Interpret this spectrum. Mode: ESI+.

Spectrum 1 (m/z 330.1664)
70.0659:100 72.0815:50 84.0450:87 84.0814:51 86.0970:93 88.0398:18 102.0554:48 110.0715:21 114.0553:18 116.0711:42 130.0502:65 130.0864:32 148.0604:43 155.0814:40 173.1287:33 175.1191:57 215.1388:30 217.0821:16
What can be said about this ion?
Fragments with one fitting formula: 173.1287 C8H17N2O2+, 155.0814 C7H11N2O2+, 148.0604 C5H10NO4+, 130.0864 C6H12NO2+, 130.0502 C5H8NO3+, 116.0711 C5H10NO2+, 114.0553 C5H8NO2+, 110.0715 C5H8N3+, 102.0554 C4H8NO2+, 88.0398 C3H6NO2+, 86.0970 C5H12N+, 84.0814 C5H10N+, 84.0450 C4H6NO+. Often a marker: 110.0715 (histidine immonium), 86.0970 (leucine or isoleucine immonium), 84.0814 (lysine or pipecolate immonium); isomers are possible. tR 5.1 min.

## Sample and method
Source given for the study: Streptomyces
Mass spectrometer: Q Exactive
Study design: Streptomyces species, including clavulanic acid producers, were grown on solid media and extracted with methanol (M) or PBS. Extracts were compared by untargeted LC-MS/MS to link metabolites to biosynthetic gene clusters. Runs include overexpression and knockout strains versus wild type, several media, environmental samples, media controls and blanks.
Genotype: wild type
Extract: methanol
Medium: SY
Dataset: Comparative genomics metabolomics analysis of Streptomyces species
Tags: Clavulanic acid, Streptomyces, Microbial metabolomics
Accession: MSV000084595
